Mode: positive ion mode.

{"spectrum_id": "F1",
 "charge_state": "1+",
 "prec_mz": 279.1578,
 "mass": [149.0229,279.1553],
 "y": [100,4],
 "annotation": ["C8H5O3+",""]}
-> C16H23O4+; most likely C16H22O4 as [M+H]+. No structure assigned. Likely class: Benzene and substituted derivatives. Retention time: 1838 s.
Possible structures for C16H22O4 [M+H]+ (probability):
- Octyl hydrogen phthalate, CCCCCCCCOC(=O)c1ccccc1C(=O)O: 30%
- Diisobutyl phthalate, CC(C)COC(=O)c1ccccc1C(=O)OCC(C)C: 4%
- Dibutyl phthalate, CCCCOC(=O)c1ccccc1C(=O)OCCCC: 3%
- not listed: 63%

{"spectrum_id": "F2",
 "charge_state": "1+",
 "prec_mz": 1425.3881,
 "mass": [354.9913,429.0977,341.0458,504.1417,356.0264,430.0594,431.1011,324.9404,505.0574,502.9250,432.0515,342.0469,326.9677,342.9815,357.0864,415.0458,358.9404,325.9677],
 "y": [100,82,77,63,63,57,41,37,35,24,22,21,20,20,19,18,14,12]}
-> Reads as siloxane background ion. A better scan would help confirm this. Retention time: 1604 s.

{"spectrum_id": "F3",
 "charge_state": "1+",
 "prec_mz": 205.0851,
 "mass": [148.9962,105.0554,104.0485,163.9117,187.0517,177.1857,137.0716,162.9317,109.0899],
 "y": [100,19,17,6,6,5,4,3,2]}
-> Best ion formula, uncertain: C12H13O3+. A better scan would help confirm this. Much of the strong signal is not assigned to this ion. Retention time: 1742 s.

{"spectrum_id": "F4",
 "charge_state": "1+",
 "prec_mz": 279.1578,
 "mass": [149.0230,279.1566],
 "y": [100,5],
 "annotation": ["C8H5O3+","C16H23O4+ precursor"]}
-> Best ion formula, uncertain: C16H23O4+. Likely class: Benzene and substituted derivatives. Retention time: 1865 s.
Possible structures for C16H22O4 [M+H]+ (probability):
- Diisobutyl phthalate, CC(C)COC(=O)c1ccccc1C(=O)OCC(C)C: 30%
- not listed: 70%

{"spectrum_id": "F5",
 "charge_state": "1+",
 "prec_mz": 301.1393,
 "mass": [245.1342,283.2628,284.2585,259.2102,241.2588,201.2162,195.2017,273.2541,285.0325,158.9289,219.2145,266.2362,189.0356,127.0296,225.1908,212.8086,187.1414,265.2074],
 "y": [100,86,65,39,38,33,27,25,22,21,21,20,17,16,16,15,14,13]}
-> Best ion formula, uncertain: C16H22NaO4+. A better scan would help confirm this. Retention time: 1618 s.

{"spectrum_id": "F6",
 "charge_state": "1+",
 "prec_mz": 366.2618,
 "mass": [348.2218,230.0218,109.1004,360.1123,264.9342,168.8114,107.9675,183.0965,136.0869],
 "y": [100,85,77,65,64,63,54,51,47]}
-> Best ion formula, uncertain: C21H36NO4+. A better scan would help confirm this. Retention time: 1808 s.

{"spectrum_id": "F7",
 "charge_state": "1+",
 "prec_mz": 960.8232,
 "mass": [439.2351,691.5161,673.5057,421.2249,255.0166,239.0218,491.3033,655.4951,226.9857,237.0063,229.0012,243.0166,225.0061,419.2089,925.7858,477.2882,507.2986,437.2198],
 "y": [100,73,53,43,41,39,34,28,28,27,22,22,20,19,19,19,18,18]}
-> Precursor loses H2O + NH3 to 925.7858. No confident formula. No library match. Retention time: 1710 s.

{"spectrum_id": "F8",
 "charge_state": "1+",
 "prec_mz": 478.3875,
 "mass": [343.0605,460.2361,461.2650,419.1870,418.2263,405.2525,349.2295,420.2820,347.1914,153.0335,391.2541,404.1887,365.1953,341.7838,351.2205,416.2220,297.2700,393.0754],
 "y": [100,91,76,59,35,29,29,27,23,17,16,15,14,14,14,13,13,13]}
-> Best ion formula, uncertain: C29H52NO4+. A better scan would help confirm this. Much of the strong signal is not assigned to this ion. Retention time: 1858 s.

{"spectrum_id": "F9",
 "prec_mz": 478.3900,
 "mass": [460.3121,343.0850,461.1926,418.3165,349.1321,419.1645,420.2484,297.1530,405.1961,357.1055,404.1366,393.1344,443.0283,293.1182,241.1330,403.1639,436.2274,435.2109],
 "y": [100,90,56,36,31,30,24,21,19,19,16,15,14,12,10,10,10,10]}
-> Best ion formula, uncertain: C29H52NO4+. A better scan would help confirm this. Much of the strong signal is not assigned to this ion. Retention time: 1851 s.

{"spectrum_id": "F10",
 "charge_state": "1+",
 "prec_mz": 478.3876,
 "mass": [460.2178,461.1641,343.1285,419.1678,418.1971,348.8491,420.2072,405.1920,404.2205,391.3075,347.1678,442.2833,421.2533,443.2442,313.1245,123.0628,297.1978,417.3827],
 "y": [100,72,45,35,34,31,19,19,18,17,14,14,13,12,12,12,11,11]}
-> Best ion formula, uncertain: C29H52NO4+. A better scan would help confirm this. Much of the strong signal is not assigned to this ion. Retention time: 1710 s.

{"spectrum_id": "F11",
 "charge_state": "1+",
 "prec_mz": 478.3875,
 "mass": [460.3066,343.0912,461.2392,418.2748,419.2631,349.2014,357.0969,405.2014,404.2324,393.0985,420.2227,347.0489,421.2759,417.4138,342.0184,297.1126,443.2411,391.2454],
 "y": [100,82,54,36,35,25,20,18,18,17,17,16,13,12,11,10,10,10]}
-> Best ion formula, uncertain: C29H52NO4+. A better scan would help confirm this. Much of the strong signal is not assigned to this ion. Retention time: 1796 s.

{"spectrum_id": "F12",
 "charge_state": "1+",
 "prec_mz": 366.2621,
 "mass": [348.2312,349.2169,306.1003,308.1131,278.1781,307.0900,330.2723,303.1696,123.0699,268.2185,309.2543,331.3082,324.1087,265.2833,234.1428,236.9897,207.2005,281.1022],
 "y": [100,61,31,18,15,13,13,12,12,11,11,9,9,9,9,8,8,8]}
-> Best ion formula, uncertain: C21H36NO4+. A better scan would help confirm this. Much of the strong signal is not assigned to this ion. Retention time: 1823 s.

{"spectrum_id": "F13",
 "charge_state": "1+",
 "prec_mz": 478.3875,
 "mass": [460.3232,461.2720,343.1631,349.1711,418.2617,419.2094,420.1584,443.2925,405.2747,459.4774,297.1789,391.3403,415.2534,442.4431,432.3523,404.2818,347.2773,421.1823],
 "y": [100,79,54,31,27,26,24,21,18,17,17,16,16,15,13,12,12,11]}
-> Best ion formula, uncertain: C29H52NO4+. A better scan would help confirm this. Much of the strong signal is not assigned to this ion. Retention time: 1721 s.

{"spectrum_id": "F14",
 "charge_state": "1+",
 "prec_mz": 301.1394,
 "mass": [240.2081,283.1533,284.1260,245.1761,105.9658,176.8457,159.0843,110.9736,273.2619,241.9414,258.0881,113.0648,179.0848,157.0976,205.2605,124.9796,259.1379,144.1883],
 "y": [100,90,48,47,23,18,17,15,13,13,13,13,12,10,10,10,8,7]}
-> Best ion formula, uncertain: C16H22NaO4+. A better scan would help confirm this. Retention time: 1672 s.

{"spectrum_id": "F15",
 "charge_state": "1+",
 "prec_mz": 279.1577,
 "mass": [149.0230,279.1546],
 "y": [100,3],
 "annotation": ["C8H5O3+",""]}
-> Best ion formula, uncertain: C16H23O4+. Retention time: 1810 s.
Possible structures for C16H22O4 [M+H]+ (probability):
- Dibutyl phthalate, CCCCOC(=O)c1ccccc1C(=O)OCCCC: 34%
- not listed: 66%

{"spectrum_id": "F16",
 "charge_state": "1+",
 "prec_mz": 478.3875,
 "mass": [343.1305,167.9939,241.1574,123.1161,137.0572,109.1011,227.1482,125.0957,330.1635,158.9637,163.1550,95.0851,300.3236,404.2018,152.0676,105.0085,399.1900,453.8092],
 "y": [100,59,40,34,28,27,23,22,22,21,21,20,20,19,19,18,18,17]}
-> Best ion formula, uncertain: C29H52NO4+. A better scan would help confirm this. Retention time: 1857 s.

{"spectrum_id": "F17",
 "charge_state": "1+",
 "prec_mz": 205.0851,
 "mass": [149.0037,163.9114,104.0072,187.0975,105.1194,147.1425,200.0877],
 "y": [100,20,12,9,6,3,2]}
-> Best ion formula, uncertain: C12H13O3+. A better scan would help confirm this. Much of the strong signal is not assigned to this ion. Retention time: 1867 s.

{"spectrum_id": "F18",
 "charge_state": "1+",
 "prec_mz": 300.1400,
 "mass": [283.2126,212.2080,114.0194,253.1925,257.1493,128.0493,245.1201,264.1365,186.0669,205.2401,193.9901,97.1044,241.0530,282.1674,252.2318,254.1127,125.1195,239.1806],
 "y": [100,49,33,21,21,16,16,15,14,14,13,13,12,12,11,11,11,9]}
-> Fragments with one fitting formula: 128.0493 C9H6N+, 114.0194 C4H4NO3+. No confident formula. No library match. Retention time: 1681 s.

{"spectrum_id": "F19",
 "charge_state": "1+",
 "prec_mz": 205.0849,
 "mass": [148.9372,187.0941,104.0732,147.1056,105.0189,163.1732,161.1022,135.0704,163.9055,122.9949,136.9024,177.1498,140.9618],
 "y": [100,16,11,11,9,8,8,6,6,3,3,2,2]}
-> Best ion formula, uncertain: C12H13O3+. A better scan would help confirm this. Much of the strong signal is not assigned to this ion. Retention time: 1728 s.

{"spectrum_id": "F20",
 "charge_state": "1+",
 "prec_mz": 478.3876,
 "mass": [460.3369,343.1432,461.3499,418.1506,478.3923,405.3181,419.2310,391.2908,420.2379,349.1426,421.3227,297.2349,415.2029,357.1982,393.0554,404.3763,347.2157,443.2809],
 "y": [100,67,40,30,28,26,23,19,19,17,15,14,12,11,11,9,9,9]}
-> Best ion formula, uncertain: C29H52NO4+. A better scan would help confirm this. Much of the strong signal is not assigned to this ion. Retention time: 1751 s.

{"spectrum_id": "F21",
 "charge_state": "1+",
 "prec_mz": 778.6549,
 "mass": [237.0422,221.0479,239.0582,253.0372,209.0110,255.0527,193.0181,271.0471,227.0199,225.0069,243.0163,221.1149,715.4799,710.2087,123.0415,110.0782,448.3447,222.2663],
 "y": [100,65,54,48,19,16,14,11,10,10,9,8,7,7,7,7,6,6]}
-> Best ion formula, uncertain: C47H88NO7+. A better scan would help confirm this. Retention time: 1604 s.

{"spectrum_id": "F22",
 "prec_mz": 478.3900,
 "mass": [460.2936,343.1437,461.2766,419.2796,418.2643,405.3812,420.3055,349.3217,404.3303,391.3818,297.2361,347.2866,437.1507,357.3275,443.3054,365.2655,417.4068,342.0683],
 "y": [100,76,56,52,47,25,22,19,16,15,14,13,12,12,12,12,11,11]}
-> Best ion formula, uncertain: C29H52NO4+. A better scan would help confirm this. Much of the strong signal is not assigned to this ion. Retention time: 1822 s.

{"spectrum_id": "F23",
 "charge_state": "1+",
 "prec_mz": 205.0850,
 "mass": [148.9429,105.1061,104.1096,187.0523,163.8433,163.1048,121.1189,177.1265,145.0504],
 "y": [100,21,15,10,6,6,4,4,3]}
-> Best ion formula, uncertain: C12H13O3+. A better scan would help confirm this. Much of the strong signal is not assigned to this ion. Retention time: 1699 s.

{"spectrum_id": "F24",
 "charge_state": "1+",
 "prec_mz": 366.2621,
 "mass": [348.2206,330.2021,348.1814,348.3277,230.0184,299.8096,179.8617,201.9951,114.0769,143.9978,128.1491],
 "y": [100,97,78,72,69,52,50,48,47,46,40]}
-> Best ion formula, uncertain: C21H36NO4+. A better scan would help confirm this. Retention time: 1822 s.

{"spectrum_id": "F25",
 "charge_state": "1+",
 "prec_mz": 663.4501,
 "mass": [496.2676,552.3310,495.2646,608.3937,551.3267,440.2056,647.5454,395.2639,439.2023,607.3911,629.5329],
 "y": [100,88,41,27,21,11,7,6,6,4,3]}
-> Likely Tris(2,4-di-tert-butylphenyl)phosphate, CC(C)(C)c1ccc(OP(=O)(Oc2ccc(C(C)(C)C)cc2C(C)(C)C)Oc2ccc(C(C)(C)C)cc2C(C)(C)C)c(C(C)(C)C)c1 (C42H63O4P, [M+H]+). Retention time: 1704 s.

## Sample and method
MS platform: LTQ Velos ETD
Study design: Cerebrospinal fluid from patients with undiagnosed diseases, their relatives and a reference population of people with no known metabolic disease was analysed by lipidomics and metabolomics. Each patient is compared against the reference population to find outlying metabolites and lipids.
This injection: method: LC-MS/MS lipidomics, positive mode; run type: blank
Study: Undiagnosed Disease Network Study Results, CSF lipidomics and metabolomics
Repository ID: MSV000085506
